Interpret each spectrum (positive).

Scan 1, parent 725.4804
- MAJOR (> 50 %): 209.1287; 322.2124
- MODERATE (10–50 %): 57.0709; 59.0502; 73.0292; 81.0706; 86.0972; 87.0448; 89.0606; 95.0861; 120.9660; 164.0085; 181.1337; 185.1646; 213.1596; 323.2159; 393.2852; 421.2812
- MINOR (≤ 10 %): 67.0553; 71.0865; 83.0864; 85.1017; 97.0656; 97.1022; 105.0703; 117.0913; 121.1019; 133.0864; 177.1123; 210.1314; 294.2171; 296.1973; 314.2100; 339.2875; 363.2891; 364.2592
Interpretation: Fragments with one fitting formula: 95.0861 C7H11+, 89.0606 C4H9O2+, 87.0448 C4H7O2+, 86.0972 C5H12N+, 81.0706 C6H9+, 73.0292 C3H5O2+, 59.0502 C3H7O+, 57.0709 C4H9+. Commonly read as 89.0606 (polyethylene glycol unit), 86.0972 (leucine or isoleucine immonium), though other structures fit. Formula: undetermined. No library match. Retention 14.9 min.

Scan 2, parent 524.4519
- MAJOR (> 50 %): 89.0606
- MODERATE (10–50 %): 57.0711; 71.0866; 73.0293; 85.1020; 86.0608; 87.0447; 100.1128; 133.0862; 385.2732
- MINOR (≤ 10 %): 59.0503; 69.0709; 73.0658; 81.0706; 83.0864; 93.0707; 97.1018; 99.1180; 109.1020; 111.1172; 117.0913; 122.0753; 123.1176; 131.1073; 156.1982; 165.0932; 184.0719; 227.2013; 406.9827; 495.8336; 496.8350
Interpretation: C28H62NO7+; most likely C28H58O7 as [M+NH4]+. No structure assigned. Likely class: Organooxygen compounds. (p = 0.93). Retention 15.1 min.
Chance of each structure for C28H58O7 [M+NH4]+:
  CCCCCCCCCCCCOCC(C)OCC(C)OCC(C)OCC(C)OCCOCCO: 0.16
  none of these: 0.84

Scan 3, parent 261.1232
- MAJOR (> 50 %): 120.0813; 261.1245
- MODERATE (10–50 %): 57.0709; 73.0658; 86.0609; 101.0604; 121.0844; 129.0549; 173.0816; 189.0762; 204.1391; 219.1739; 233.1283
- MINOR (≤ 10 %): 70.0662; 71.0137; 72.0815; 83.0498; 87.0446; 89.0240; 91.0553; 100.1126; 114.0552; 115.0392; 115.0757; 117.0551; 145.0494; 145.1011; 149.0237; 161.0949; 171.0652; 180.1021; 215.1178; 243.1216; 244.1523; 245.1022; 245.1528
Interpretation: Mass differences fit CO to 233.1283. [M+H]+ of C14H16N2O3; a weak lead is cyclo(Phe-4-Hyp), O=C1C(Cc2ccccc2)N=C(O)C2CC(O)CN12 or something close to it. (p = 0.55). Retention 14.8 min.
Chance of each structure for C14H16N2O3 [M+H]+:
  cyclo(Phe-4-Hyp), O=C1C(Cc2ccccc2)N=C(O)C2CC(O)CN12: 0.17
  cyclo(-L-Phe-D-6-Hyp), O=C1C(Cc2ccccc2)N=C(O)C2(O)CCCN12: 0.07
  none of these: 0.76

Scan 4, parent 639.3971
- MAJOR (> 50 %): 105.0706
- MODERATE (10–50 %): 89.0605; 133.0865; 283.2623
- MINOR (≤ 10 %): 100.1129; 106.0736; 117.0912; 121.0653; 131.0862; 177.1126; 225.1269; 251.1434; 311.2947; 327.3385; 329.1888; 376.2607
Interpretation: Fragments with one fitting formula: 133.0865 C6H13O3+, 105.0706 C8H9+, 89.0605 C4H9O2+. Commonly read as 133.0865 (polyethylene glycol unit), 89.0605 (polyethylene glycol unit), though other structures fit. Formula: undetermined. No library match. Retention 14.9 min.

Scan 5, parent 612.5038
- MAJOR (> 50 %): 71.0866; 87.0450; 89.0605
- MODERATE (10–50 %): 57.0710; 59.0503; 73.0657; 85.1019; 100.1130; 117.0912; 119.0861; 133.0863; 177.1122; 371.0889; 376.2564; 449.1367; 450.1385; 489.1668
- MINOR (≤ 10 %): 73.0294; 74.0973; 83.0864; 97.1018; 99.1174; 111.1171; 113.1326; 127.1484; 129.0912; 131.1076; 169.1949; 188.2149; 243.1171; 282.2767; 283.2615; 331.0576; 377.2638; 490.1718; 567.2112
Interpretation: [M+NH4]+ of C32H66O9; a weak lead is CCCCCCCCCCCCCCCCOCCOCCOCCOCCOCCOCCOCCOCCO or something close to it. Likely class: Organooxygen compounds. (p = 0.51). Retention 14.9 min.
Chance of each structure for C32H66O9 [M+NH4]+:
  CCCCCCCCCCCCCCCCOCCOCCOCCOCCOCCOCCOCCOCCO: 0.24
  CCCCCCCCCCCCCCOCC(C)OCC(C)OCCOCCOCCOCCOCCOCCO: 0.08
  CCCCCCCCCCCCCCCOCC(C)OCCOCCOCCOCCOCCOCCOCCO: 0.03
  none of these: 0.65

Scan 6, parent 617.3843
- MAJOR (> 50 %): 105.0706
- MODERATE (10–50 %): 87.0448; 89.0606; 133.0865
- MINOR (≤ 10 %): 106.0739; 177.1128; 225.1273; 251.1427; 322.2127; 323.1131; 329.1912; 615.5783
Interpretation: Fragments with one fitting formula: 133.0865 C6H13O3+, 105.0706 C8H9+, 89.0606 C4H9O2+, 87.0448 C4H7O2+. Commonly read as 133.0865 (polyethylene glycol unit), 89.0606 (polyethylene glycol unit), though other structures fit. Formula: undetermined. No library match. Retention 15.0 min.

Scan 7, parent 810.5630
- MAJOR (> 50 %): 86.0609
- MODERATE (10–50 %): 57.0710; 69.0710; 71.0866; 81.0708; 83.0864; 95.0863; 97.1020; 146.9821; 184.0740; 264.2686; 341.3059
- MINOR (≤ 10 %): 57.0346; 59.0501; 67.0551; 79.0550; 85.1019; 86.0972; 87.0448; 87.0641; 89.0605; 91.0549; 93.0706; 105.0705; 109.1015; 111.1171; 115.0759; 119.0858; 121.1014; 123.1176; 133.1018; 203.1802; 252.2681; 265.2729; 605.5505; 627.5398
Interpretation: Best ion formula, uncertain: C45H81NO9P+. Another ion of the same compound would help confirm this. (p = 0.71). Retention 15.2 min.

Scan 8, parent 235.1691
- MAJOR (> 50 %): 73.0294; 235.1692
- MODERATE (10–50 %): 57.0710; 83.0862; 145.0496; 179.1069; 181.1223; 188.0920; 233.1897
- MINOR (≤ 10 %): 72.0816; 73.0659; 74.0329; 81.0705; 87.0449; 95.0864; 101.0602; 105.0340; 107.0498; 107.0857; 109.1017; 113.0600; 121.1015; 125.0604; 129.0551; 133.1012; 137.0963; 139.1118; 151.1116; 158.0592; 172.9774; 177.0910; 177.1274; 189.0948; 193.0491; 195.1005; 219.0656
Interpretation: Mass differences fit C4H8 to 179.1069. C15H23O2+; most likely C15H22O2 as [M+H]+. No structure assigned. (p = 0.85). Retention 14.9 min.

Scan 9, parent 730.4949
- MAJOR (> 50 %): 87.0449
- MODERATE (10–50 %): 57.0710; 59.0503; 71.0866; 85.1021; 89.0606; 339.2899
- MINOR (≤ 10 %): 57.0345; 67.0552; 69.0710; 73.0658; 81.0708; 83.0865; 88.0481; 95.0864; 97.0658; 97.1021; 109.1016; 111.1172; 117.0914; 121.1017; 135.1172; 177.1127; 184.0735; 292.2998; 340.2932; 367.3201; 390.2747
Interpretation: Fragments with one fitting formula: 97.1021 C7H13+, 95.0864 C7H11+, 89.0606 C4H9O2+, 87.0449 C4H7O2+, 85.1021 C6H13+, 81.0708 C6H9+, 71.0866 C5H11+, 69.0710 C5H9+. Commonly read as 89.0606 (polyethylene glycol unit), though other structures fit. Formula candidates: C35H72NO14+, score 0.30. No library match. Retention 15.2 min.

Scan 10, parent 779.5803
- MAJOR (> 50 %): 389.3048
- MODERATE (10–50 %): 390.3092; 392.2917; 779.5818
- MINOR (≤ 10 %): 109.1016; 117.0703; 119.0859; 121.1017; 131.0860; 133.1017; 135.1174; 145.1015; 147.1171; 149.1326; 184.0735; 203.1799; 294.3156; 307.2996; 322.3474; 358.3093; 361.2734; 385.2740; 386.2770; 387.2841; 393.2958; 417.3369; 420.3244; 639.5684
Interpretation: Fragments with one fitting formula: 135.1174 C10H15+, 121.1017 C9H13+, 119.0859 C9H11+. Formula: undetermined. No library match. Retention 14.9 min.

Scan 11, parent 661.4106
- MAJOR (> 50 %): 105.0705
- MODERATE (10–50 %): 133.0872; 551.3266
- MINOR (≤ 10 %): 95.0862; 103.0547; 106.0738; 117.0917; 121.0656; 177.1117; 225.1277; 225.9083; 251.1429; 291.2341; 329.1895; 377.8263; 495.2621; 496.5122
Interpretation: Fragments with one fitting formula: 133.0872 C6H13O3+, 105.0705 C8H9+. Commonly read as 133.0872 (polyethylene glycol unit), though other structures fit. Formula: undetermined. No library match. Retention 14.8 min.

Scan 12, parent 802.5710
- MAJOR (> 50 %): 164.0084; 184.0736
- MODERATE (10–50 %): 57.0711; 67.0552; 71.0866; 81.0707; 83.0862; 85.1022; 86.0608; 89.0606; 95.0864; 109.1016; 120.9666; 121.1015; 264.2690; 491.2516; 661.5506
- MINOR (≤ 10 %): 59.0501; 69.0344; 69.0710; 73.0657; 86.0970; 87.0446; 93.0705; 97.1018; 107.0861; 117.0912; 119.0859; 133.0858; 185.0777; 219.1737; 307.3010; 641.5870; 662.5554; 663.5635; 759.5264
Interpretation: Best ion formula, uncertain: C45H82NNaO7P+. Likely class: Glycerophospholipids. (p = 0.77). Retention 15.1 min.

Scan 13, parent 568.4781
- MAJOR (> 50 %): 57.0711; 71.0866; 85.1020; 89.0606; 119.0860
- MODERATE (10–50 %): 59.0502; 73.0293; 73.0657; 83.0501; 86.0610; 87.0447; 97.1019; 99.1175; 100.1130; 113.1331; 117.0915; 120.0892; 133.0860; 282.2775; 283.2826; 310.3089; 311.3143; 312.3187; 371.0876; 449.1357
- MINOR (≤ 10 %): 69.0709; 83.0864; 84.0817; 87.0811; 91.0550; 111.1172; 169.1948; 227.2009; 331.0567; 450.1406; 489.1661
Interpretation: Best ion formula, uncertain: C30H66NO8+. (p = 0.84). Retention 15.1 min.

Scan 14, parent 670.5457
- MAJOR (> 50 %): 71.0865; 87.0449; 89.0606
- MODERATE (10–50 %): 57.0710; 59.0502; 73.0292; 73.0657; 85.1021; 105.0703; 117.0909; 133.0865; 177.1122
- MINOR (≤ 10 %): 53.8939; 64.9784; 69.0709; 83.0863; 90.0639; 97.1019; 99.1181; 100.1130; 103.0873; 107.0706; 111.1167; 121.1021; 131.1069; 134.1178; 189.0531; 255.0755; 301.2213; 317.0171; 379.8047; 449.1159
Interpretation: C35H76NO10+; most likely C35H72O10 as [M+NH4]+. No structure assigned. (p = 0.95). Retention 14.9 min.
Chance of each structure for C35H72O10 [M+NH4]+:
  CCCCCCCCCCCCOCC(C)OCC(C)OCC(C)OCC(C)OCC(C)OCCOCCOCCOCCO: 0.07
  CCCCCCCCCCCCOCCOCCOCCOCCOCCOCCOCCOCCOCCOCCCCC: 0.07
  CCCCCCCCCCCCOCCOCCOCCOCCOC(C)COC(C)COC(C)COC(C)COC(C)CO: 0.05
  CCCCCCCCCCCCOCCOCCOCCOCCOCCOCCOCCOCCOCCOCC(C)CC: 0.05
  none of these: 0.76

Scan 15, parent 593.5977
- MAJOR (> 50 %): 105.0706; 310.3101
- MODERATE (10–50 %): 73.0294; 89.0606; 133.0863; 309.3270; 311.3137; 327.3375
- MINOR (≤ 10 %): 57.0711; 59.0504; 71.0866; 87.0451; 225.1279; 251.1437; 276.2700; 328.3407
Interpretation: [M+H]+ of C38H76N2O2; a weak lead is CCCCCCCCCCCCCCCCCC(=O)NCCNC(=O)CCCCCCCCCCCCCCCCC or something close to it. (p = 0.59). Retention 15.2 min.
Chance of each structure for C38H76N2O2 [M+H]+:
  CCCCCCCCCCCCCCCCCC(=O)NCCNC(=O)CCCCCCCCCCCCCCCCC: 0.59
  none of these: 0.41

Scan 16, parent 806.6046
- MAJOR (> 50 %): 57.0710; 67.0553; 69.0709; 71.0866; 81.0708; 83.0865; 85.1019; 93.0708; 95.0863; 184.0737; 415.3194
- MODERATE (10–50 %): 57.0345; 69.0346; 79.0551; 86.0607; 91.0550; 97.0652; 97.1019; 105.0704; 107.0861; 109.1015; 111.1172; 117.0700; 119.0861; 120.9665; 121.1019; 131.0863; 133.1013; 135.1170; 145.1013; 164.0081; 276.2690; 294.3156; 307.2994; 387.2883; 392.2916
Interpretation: Best ion formula, uncertain: C47H85NO7P+. Another ion of the same compound would help confirm this. (p = 0.87). Retention 14.8 min.

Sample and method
Mass spectrometer: Q Exactive
Study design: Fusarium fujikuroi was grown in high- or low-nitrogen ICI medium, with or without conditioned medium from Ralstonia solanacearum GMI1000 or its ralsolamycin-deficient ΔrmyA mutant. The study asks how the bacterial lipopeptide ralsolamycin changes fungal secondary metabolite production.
Sample metadata: run type: blank
Dataset: Fusarium
